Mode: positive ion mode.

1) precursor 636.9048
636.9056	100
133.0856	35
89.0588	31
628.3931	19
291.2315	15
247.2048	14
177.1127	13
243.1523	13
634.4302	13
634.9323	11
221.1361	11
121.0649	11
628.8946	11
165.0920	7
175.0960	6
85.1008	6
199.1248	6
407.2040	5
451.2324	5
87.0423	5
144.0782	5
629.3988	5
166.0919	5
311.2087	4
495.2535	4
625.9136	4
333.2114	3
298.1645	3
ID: By mass alone: 121.0649 C8H9O+, 89.0588 C4H9O2+, 85.1008 C6H13+. Possible markers: 89.0588 (polyethylene glycol unit). Observed at 6.2 min.

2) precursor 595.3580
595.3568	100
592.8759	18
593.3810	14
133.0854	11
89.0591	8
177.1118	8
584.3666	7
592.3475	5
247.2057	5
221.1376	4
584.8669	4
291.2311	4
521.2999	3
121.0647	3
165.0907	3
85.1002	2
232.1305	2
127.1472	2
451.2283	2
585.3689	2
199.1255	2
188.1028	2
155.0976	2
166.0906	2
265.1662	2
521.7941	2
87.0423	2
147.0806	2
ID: By mass alone: 127.1472 C9H19+, 121.0647 C8H9O+, 89.0591 C4H9O2+, 85.1002 C6H13+. Possible markers: 89.0591 (polyethylene glycol unit). Observed at 6.2 min.

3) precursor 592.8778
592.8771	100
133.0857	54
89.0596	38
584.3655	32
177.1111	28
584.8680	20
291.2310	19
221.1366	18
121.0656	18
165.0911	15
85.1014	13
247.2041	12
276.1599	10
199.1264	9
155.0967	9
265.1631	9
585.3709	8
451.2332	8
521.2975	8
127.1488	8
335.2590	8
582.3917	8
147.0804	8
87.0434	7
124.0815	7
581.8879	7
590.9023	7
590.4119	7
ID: By mass alone: 133.0857 C6H13O3+, 89.0596 C4H9O2+, 87.0434 C4H7O2+, 85.1014 C6H13+. Possible markers: 133.0857 (polyethylene glycol unit), 89.0596 (polyethylene glycol unit). Observed at 6.2 min.

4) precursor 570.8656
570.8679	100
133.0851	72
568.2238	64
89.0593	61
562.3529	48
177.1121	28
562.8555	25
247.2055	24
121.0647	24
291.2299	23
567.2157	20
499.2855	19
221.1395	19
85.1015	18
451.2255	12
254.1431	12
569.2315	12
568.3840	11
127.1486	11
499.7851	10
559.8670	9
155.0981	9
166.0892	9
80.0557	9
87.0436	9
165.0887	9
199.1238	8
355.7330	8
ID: By mass alone: 127.1486 C9H19+, 121.0647 C8H9O+, 89.0593 C4H9O2+, 87.0436 C4H7O2+, 85.1015 C6H13+. Possible markers: 89.0593 (polyethylene glycol unit). Observed at 6.2 min.

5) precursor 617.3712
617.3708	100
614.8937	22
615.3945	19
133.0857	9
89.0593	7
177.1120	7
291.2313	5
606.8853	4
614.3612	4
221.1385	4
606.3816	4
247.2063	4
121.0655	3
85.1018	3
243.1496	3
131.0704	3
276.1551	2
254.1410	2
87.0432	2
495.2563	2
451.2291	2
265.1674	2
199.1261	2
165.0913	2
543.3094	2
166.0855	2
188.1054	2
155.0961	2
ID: By mass alone: 165.0913 C10H13O2+, 133.0857 C6H13O3+, 131.0704 C6H11O3+, 89.0593 C4H9O2+, 87.0432 C4H7O2+, 85.1018 C6H13+. Possible markers: 133.0857 (polyethylene glycol unit), 89.0593 (polyethylene glycol unit). Observed at 6.2 min.

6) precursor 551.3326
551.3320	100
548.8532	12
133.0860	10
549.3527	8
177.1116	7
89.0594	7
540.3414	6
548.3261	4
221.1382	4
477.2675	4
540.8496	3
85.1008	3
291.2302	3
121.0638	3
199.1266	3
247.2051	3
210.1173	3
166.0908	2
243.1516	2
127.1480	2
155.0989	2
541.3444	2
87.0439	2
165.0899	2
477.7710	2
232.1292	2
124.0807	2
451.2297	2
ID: By mass alone: 133.0860 C6H13O3+, 127.1480 C9H19+, 89.0594 C4H9O2+, 87.0439 C4H7O2+, 85.1008 C6H13+. Possible markers: 133.0860 (polyethylene glycol unit), 89.0594 (polyethylene glycol unit). Observed at 6.2 min.

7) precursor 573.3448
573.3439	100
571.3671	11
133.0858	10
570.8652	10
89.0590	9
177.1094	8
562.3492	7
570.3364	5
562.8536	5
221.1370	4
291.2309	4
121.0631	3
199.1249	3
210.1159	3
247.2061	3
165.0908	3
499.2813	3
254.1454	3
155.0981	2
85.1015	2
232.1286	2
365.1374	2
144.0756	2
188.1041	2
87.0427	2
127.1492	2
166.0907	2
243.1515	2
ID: By mass alone: 144.0756 C5H10N3O2+, 133.0858 C6H13O3+, 89.0590 C4H9O2+, 85.1015 C6H13+. Possible markers: 133.0858 (polyethylene glycol unit), 89.0590 (polyethylene glycol unit). Observed at 6.2 min.

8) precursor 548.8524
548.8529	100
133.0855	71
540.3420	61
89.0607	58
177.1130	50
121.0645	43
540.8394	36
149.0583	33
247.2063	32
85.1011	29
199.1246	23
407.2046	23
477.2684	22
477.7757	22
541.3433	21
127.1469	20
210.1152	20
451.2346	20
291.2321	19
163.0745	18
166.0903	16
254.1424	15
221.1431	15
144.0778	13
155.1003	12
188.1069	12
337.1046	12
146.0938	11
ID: By mass alone: 127.1469 C9H19+, 85.1011 C6H13+. Observed at 6.2 min.

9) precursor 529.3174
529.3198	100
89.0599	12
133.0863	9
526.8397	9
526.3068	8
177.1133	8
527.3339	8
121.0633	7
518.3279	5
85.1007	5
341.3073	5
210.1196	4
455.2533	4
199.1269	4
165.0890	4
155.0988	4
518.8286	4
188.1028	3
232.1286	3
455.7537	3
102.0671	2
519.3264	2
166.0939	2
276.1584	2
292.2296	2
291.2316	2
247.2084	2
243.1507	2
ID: By mass alone: 133.0863 C6H13O3+, 89.0599 C4H9O2+, 85.1007 C6H13+. Possible markers: 133.0863 (polyethylene glycol unit), 89.0599 (polyethylene glycol unit). Observed at 6.2 min.

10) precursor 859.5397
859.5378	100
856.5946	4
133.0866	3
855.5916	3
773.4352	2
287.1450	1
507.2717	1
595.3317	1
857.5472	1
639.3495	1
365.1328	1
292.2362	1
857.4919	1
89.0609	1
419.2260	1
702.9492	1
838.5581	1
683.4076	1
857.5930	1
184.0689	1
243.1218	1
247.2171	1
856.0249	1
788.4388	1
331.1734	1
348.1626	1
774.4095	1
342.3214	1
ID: Best ion formula, uncertain: C43H80NaO15+. A better scan would help confirm this. Observed at 6.3 min.

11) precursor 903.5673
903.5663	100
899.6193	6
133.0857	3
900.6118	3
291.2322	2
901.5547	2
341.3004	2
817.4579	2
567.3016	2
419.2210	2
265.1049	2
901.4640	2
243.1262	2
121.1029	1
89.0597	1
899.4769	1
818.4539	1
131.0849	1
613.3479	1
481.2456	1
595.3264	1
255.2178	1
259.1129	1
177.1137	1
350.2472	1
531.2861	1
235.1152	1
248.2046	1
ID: Best ion formula, uncertain: C45H84NaO16+. This ion alone may not settle the call. Observed at 6.3 min.

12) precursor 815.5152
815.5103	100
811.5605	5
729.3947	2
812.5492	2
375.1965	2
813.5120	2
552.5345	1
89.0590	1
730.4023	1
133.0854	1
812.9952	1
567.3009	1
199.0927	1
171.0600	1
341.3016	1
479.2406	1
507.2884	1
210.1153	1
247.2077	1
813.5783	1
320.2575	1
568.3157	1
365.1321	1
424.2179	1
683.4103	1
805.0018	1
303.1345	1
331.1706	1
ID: Best ion formula, uncertain: C41H76NaO14+. This ion alone may not settle the call. Observed at 6.3 min.

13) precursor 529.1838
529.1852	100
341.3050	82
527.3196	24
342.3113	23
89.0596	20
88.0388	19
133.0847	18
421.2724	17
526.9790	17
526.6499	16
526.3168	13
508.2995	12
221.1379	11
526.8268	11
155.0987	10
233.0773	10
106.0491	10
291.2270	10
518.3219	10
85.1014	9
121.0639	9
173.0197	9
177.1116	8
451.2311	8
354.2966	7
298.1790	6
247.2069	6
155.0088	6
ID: By mass alone: 106.0491 C3H8NO3+, 89.0596 C4H9O2+, 88.0388 C3H6NO2+, 85.1014 C6H13+. Possible markers: 89.0596 (polyethylene glycol unit). Observed at 6.3 min.

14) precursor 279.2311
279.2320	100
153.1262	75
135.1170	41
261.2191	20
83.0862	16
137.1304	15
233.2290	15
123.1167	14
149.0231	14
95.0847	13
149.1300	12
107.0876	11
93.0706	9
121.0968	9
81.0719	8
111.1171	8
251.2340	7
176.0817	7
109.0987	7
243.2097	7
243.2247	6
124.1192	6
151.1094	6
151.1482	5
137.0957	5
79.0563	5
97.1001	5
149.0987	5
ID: Composition C18H31O2+; not identified further. A better scan would help confirm this. Observed at 6.3 min.
Peaks: 279.2320 precursor; 261.2191 C18H29O+ (H2O lost); 243.2097 C18H27+ (2 H2O lost); 153.1262 C10H17O+; 151.1482 C11H19+; 137.0957 C9H13O+; 135.1170 C10H15+; 123.1167 C9H15+; 111.1171 C8H15+; 97.1001 C7H13+; 95.0847 C7H11+; 93.0706 C7H9+; 83.0862 C6H11+

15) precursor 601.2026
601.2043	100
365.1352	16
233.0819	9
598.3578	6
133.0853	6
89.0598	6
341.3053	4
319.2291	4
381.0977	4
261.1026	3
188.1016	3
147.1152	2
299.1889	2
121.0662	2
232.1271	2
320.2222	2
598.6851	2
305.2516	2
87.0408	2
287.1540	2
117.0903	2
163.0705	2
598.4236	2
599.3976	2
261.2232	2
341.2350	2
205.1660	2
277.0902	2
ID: Best ion formula, uncertain: C32H34NaO10+. A better scan would help confirm this. Observed at 6.3 min.

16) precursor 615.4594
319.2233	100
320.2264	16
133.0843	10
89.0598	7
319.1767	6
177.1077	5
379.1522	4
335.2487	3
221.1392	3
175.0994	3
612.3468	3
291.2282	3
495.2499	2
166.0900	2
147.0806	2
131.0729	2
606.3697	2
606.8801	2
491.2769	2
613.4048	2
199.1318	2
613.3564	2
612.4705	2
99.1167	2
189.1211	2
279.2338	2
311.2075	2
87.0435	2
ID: Best ion formula, uncertain: C36H64NaO6+. A better scan would help confirm this. Observed at 6.3 min.
Peaks: 319.2233 C18H32NaO3+

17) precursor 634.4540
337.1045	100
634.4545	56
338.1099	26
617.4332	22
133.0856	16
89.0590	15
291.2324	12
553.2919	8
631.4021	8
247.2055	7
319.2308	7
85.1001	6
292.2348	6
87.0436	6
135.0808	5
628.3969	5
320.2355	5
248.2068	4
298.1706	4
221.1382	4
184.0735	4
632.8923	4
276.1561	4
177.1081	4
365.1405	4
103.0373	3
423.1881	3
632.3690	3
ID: Best ion formula, uncertain: C33H64NO10+. A better scan would help confirm this. Observed at 6.3 min.

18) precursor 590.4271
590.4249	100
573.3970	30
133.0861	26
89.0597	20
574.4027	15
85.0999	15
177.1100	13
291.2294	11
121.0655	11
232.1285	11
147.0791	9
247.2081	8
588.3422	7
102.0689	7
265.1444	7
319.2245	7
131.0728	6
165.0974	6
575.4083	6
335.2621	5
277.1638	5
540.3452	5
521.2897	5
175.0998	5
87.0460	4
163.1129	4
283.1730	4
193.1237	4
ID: Best ion formula, uncertain: C31H60NO9+. Observed at 6.3 min.
Peaks: 590.4249 precursor; 573.3970 C31H57O9+ (NH3 lost); 319.2245 C20H31O3+; 291.2294 C19H31O2+; 283.1730 C12H27O7+; 277.1638 C13H25O6+; 265.1444 C18H19NO+•; 147.0791 C10H11O+; 85.0999 C6H13+

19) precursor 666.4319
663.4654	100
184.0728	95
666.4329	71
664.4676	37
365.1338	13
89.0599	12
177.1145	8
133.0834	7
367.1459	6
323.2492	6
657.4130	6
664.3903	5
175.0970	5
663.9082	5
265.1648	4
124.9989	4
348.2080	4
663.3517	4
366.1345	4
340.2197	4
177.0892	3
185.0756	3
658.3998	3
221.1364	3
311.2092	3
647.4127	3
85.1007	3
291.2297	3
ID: Composition C33H65NO10P+; not identified further. A better scan would help confirm this. Observed at 6.3 min.

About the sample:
Organism: Homo sapiens
Instrument: maXis
Study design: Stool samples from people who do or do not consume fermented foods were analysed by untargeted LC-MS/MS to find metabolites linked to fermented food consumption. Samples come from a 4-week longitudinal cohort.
This injection: material: feces
Dataset: Danone fermentation study
Tags: fecal, fermentation, fermented foods
